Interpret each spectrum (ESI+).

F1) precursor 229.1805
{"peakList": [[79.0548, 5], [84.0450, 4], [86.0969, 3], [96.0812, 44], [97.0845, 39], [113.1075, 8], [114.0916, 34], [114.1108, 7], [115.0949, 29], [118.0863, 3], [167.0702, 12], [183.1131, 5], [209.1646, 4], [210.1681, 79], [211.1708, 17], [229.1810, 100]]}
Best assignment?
No confident match or formula. RT 53 s.

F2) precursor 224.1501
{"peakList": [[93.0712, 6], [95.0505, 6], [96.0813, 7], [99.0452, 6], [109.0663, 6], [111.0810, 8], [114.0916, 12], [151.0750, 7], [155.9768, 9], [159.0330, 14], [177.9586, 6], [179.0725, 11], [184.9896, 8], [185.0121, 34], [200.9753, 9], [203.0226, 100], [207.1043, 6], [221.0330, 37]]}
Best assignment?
Tentative composition C9H22NO5+. This ion alone may not settle the call. Some main peaks are unassigned, so the spectrum may be mixed. RT 53 s.

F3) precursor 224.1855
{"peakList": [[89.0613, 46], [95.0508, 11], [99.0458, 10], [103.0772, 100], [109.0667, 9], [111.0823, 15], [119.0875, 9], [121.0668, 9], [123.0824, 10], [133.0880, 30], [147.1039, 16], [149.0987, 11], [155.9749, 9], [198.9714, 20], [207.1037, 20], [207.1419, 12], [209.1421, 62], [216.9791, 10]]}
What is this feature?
Tentative composition C10H26NO4+. The call may need more than this one scan. Some main peaks are unassigned, so the spectrum may be mixed. RT 89 s.

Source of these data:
Listed for the study as a whole: Homo sapiens, environmental samples
Instrument: Orbitrap (Q-Exactive)
Preparation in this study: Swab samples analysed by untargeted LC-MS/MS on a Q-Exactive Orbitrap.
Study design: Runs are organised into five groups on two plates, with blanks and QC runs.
Sample metadata: material: swab
MassIVE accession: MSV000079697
